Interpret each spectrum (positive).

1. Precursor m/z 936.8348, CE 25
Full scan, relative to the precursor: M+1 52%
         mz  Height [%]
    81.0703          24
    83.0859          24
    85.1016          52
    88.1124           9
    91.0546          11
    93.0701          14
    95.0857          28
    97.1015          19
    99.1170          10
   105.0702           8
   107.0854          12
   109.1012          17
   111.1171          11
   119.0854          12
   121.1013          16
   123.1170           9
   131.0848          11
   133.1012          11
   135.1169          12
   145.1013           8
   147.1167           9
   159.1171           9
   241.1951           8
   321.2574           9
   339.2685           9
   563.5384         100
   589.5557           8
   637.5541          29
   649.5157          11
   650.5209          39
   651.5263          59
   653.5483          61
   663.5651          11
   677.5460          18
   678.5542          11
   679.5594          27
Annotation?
Tentative composition C61H110NO5+. Retention time: 17.7 min.
Peaks:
  m/z 81.0703 C6H9+
  m/z 83.0859 C6H11+
  m/z 85.1016 C6H13+
  m/z 91.0546 C7H7+
  m/z 93.0701 C7H9+
  m/z 95.0857 C7H11+
  m/z 97.1015 C7H13+
  m/z 99.1170 C7H15+
  m/z 105.0702 C8H9+
  m/z 107.0854 C8H11+
  m/z 109.1012 C8H13+
  m/z 111.1171 C8H15+
  m/z 119.0854 C9H11+
  m/z 121.1013 C9H13+
  m/z 123.1170 C9H15+
  m/z 131.0848 C10H11+
  m/z 133.1012 C10H13+
  m/z 135.1169 C10H15+
  m/z 145.1013 C11H13+
  m/z 147.1167 C11H15+
  m/z 159.1171 C12H15+
  m/z 241.1951 C18H25+
  m/z 321.2574 C24H33+
  m/z 339.2685 C24H35O+
  m/z 563.5384 C37H71O3+
  m/z 589.5557 C39H73O3+
  m/z 637.5541 C43H73O3+

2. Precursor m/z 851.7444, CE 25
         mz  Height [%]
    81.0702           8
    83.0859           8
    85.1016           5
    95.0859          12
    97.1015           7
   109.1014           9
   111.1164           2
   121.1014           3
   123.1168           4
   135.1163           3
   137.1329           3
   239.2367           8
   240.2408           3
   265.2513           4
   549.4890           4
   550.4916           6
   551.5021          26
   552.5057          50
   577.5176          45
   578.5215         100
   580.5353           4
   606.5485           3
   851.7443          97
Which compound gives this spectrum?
Tentative composition C54H100NaO5+. This ion alone may not settle the call. The spectrum may be mixed. Retention time: 17.8 min.

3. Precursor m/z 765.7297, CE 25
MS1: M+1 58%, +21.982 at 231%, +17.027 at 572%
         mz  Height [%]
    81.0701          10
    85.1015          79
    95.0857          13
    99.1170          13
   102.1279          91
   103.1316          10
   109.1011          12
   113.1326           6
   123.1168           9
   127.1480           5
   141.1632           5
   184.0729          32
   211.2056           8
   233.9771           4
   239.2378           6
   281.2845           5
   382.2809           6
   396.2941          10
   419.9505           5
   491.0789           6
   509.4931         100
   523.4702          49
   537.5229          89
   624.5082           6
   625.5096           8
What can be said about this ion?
Small ions: 127.1480 C9H19+, 123.1168 C9H15+, 113.1326 C8H17+, 109.1011 C8H13+, 102.1279 C6H16N+, 99.1170 C7H15+, 95.0857 C7H11+, 85.1015 C6H13+, 81.0701 C6H9+. Retention time: 17.8 min.

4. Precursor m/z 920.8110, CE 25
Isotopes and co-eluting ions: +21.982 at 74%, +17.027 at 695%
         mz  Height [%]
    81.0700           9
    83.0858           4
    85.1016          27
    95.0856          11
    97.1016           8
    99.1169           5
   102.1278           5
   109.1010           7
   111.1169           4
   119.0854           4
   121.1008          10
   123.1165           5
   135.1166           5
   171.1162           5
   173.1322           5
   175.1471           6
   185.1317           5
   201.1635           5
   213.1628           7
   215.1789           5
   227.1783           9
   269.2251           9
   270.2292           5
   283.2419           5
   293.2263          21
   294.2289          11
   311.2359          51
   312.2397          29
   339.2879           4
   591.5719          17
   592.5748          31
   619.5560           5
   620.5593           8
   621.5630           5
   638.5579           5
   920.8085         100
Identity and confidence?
Small ions: 173.1322 C13H17+, 135.1166 C10H15+, 123.1165 C9H15+, 121.1008 C9H13+, 119.0854 C9H11+, 111.1169 C8H15+, 109.1010 C8H13+, 102.1278 C6H16N+, 99.1169 C7H15+, 97.1016 C7H13+, 95.0856 C7H11+, 85.1016 C6H13+, 83.0858 C6H11+, 81.0700 C6H9+. Retention time: 17.8 min.

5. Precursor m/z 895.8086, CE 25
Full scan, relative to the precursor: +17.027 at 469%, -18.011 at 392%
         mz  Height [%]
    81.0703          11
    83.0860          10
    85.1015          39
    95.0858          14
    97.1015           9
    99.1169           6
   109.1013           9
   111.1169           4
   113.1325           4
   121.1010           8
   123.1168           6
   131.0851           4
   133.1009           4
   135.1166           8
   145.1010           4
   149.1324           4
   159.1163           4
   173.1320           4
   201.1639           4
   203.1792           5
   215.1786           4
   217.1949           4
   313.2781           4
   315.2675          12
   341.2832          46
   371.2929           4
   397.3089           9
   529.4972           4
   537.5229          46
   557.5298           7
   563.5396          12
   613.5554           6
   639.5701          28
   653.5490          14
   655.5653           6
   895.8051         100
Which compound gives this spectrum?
Small ions: 173.1320 C13H17+, 149.1324 C11H17+, 145.1010 C11H13+, 135.1166 C10H15+, 133.1009 C10H13+, 131.0851 C10H11+, 123.1168 C9H15+, 121.1010 C9H13+, 113.1325 C8H17+, 111.1169 C8H15+, 109.1013 C8H13+, 99.1169 C7H15+, 97.1015 C7H13+, 95.0858 C7H11+, 85.1015 C6H13+, 83.0860 C6H11+, 81.0703 C6H9+. Retention time: 17.9 min.

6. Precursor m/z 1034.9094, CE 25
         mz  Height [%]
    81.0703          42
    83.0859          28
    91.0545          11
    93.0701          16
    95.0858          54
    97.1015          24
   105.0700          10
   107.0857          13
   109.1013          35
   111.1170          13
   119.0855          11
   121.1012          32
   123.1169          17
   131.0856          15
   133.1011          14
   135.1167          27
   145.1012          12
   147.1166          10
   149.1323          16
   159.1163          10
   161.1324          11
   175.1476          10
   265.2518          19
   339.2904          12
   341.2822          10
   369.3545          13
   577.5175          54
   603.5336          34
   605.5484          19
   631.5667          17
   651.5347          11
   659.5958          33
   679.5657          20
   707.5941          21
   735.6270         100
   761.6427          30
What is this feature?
Tentative composition C67H120NO6+. Retention time: 18.0 min.
Peaks:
  m/z 81.0703 C6H9+
  m/z 83.0859 C6H11+
  m/z 91.0545 C7H7+
  m/z 93.0701 C7H9+
  m/z 95.0858 C7H11+
  m/z 97.1015 C7H13+
  m/z 105.0700 C8H9+
  m/z 107.0857 C8H11+
  m/z 109.1013 C8H13+
  m/z 111.1170 C8H15+
  m/z 119.0855 C9H11+
  m/z 121.1012 C9H13+
  m/z 123.1169 C9H15+
  m/z 131.0856 C10H11+
  m/z 133.1011 C10H13+
  m/z 135.1167 C10H15+
  m/z 145.1012 C11H13+
  m/z 147.1166 C11H15+
  m/z 149.1323 C11H17+
  m/z 159.1163 C12H15+
  m/z 161.1324 C12H17+
  m/z 175.1476 C13H19+
  m/z 339.2904 C21H39O3+
  m/z 577.5175 C37H69O4+
  m/z 603.5336 C39H71O4+
  m/z 631.5667 C41H75O4+
  m/z 651.5347 C43H71O4+
  m/z 659.5958 C43H79O4+
  m/z 679.5657 C45H75O4+
  m/z 735.6270 C49H83O4+
  m/z 761.6427 C51H85O4+

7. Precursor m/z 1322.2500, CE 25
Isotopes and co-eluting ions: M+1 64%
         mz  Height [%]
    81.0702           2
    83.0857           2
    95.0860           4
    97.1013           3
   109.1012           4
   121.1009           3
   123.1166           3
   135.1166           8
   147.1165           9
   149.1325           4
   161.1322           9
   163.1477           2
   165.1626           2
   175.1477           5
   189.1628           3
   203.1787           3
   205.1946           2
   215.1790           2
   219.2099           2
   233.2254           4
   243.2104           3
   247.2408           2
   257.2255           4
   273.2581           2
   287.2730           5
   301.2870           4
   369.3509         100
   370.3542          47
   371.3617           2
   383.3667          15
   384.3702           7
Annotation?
Small ions: 161.1322 C12H17+, 147.1165 C11H15+, 135.1166 C10H15+. Retention time: 18.0 min.

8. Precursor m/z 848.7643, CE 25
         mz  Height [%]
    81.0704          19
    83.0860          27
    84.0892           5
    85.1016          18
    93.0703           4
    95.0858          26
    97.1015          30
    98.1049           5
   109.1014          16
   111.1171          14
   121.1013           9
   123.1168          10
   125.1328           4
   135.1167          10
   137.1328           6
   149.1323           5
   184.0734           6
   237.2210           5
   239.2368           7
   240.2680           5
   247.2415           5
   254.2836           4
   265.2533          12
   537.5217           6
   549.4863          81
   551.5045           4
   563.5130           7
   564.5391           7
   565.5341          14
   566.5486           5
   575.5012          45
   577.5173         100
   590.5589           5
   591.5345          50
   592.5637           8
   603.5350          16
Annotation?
Ion formula C53H102NO6+; adduct and structure open. The spectrum may be mixed. Retention time: 18.0 min.

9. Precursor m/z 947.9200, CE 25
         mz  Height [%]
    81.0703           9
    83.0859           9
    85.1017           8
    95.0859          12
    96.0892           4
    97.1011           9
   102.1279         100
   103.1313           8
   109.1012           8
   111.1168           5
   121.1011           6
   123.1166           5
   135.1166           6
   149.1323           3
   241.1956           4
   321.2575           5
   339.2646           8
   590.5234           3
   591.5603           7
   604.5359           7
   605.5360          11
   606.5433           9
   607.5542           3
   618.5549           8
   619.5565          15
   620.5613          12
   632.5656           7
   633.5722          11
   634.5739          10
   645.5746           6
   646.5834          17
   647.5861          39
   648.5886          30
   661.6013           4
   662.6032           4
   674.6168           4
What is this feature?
Small ions: 135.1166 C10H15+, 121.1011 C9H13+, 111.1168 C8H15+, 109.1012 C8H13+, 102.1279 C6H16N+, 97.1011 C7H13+, 95.0859 C7H11+, 85.1017 C6H13+, 83.0859 C6H11+, 81.0703 C6H9+. The spectrum may be mixed. Retention time: 18.0 min.

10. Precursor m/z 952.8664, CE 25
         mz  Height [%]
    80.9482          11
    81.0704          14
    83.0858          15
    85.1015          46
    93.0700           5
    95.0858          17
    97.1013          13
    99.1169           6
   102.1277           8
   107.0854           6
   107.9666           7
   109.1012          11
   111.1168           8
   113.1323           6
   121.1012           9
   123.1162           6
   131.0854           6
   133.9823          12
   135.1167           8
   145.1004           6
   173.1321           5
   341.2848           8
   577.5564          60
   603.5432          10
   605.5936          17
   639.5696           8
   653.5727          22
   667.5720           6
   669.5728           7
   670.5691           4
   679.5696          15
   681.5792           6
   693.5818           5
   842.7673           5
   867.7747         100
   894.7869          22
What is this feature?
Ion formula C62H114NO5+; adduct and structure open. This ion alone may not settle the call. Confidence 0.90. Retention time: 18.0 min.
Peaks:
  m/z 81.0704 C6H9+
  m/z 83.0858 C6H11+
  m/z 85.1015 C6H13+
  m/z 93.0700 C7H9+
  m/z 95.0858 C7H11+
  m/z 97.1013 C7H13+
  m/z 99.1169 C7H15+
  m/z 102.1277 C6H16N+
  m/z 107.0854 C8H11+
  m/z 109.1012 C8H13+
  m/z 111.1168 C8H15+
  m/z 113.1323 C8H17+
  m/z 121.1012 C9H13+
  m/z 123.1162 C9H15+
  m/z 131.0854 C10H11+
  m/z 135.1167 C10H15+
  m/z 145.1004 C11H13+
  m/z 173.1321 C13H17+
  m/z 341.2848 C24H37O+
  m/z 577.5564 C38H73O3+
  m/z 639.5696 C43H75O3+
  m/z 653.5727 C43H75NO3+•

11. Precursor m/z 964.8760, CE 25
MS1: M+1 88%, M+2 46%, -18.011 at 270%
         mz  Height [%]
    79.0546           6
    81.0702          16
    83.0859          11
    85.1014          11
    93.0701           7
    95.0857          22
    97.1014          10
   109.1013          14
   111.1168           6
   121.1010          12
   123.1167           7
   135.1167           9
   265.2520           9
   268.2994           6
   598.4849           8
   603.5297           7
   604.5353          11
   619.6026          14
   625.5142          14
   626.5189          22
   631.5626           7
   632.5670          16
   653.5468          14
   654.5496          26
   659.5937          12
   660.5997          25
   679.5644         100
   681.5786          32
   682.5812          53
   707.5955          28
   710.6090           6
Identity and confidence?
Small ions: 135.1167 C10H15+, 123.1167 C9H15+, 121.1010 C9H13+, 111.1168 C8H15+, 109.1013 C8H13+, 97.1014 C7H13+, 95.0857 C7H11+, 93.0701 C7H9+, 85.1014 C6H13+, 83.0859 C6H11+, 81.0702 C6H9+, 79.0546 C6H7+. Retention time: 18.0 min.

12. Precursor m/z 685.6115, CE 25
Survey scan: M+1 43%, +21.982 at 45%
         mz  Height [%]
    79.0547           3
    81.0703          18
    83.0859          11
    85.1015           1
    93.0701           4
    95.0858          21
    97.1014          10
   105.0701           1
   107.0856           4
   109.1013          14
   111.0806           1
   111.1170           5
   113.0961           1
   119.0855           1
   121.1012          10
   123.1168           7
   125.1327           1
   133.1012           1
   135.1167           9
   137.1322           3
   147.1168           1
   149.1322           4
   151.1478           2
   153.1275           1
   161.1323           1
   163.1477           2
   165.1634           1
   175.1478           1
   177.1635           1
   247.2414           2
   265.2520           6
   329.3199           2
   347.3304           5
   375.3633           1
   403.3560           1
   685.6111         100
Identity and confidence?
Ion formula C45H81O4+; adduct and structure open. Likely class: Glycerolipids. This scan alone may not settle the call. Confidence 0.96. Retention time: 18.0 min.
Peaks:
  m/z 79.0547 C6H7+
  m/z 81.0703 C6H9+
  m/z 83.0859 C6H11+
  m/z 85.1015 C6H13+
  m/z 93.0701 C7H9+
  m/z 95.0858 C7H11+
  m/z 97.1014 C7H13+
  m/z 105.0701 C8H9+
  m/z 107.0856 C8H11+
  m/z 109.1013 C8H13+
  m/z 111.0806 C7H11O+
  m/z 111.1170 C8H15+
  m/z 113.0961 C7H13O+
  m/z 119.0855 C9H11+
  m/z 121.1012 C9H13+
  m/z 123.1168 C9H15+
  m/z 125.1327 C9H17+
  m/z 133.1012 C10H13+
  m/z 135.1167 C10H15+
  m/z 137.1322 C10H17+
  m/z 147.1168 C11H15+
  m/z 149.1322 C11H17+
  m/z 151.1478 C11H19+
  m/z 153.1275 C10H17O+
  m/z 161.1323 C12H17+
  m/z 163.1477 C12H19+
  m/z 165.1634 C12H21+
  m/z 175.1478 C13H19+
  m/z 247.2414 C18H31+
  m/z 265.2520 C18H33O+
  m/z 329.3199 C24H41+
  m/z 347.3304 C24H43O+
  m/z 375.3633 C26H47O+
  m/z 403.3560 C27H47O2+
  m/z 685.6111 precursor

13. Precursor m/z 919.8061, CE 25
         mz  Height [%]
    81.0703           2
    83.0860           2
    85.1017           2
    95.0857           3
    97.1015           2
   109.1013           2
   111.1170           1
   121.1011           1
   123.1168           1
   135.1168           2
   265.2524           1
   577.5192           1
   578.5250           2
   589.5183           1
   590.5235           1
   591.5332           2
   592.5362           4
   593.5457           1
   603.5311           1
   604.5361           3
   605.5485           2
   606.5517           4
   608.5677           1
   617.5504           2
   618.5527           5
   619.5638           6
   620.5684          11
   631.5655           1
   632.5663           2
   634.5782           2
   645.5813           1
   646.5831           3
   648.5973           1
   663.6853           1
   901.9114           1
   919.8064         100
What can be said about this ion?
Tentative composition C59H108NaO5+. This ion alone may not settle the call. Confidence 0.85. The spectrum may be mixed. Retention time: 18.1 min.
Peaks:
  m/z 81.0703 C6H9+
  m/z 83.0860 C6H11+
  m/z 85.1017 C6H13+
  m/z 95.0857 C7H11+
  m/z 97.1015 C7H13+
  m/z 109.1013 C8H13+
  m/z 111.1170 C8H15+
  m/z 121.1011 C9H13+
  m/z 123.1168 C9H15+
  m/z 135.1168 C10H15+
  m/z 265.2524 C18H33O+
  m/z 603.5311 C37H72NaO4+
  m/z 605.5485 C37H74NaO4+
  m/z 619.5638 C38H76NaO4+
  m/z 919.8064 precursor

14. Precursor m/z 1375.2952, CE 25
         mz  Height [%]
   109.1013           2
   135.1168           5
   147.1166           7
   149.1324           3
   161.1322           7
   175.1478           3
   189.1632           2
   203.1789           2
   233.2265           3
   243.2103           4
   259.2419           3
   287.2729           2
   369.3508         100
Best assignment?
Tentatively the lipid CE 20:1 (C47H82O2, [2M+NH4]+). This ion alone may not settle the call. Confidence 0.85. Retention time: 18.1 min.
Peaks:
  m/z 135.1168 C10H15+
  m/z 147.1166 C11H15+
  m/z 161.1322 C12H17+
  m/z 243.2103 C18H27+
  m/z 369.3508 C27H45+

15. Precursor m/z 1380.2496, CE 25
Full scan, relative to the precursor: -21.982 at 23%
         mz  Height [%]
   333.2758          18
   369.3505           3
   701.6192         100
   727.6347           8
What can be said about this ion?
Ion formula C94H164NaO4+; adduct and structure open. This ion alone may not settle the call. Much of the strong signal is not assigned to this ion. Retention time: 18.1 min.

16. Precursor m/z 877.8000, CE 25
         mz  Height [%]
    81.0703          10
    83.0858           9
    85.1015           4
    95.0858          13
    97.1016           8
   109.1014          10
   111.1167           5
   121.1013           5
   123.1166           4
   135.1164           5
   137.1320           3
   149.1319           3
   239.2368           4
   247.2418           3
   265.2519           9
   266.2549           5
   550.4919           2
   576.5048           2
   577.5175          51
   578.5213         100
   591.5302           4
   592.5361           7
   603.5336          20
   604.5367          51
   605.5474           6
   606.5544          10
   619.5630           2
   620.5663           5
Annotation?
Ion formula C55H106NO6+; adduct and structure open. The selected precursor is its M+1 isotope peak. Retention time: 18.2 min.

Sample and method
Organism or sample type: Homo sapiens
MS platform: ABI Sciex 6600 TripleTOF
Strain: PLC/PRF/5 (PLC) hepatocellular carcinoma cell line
Genotype: wild type
Material: Cultured cells
Sample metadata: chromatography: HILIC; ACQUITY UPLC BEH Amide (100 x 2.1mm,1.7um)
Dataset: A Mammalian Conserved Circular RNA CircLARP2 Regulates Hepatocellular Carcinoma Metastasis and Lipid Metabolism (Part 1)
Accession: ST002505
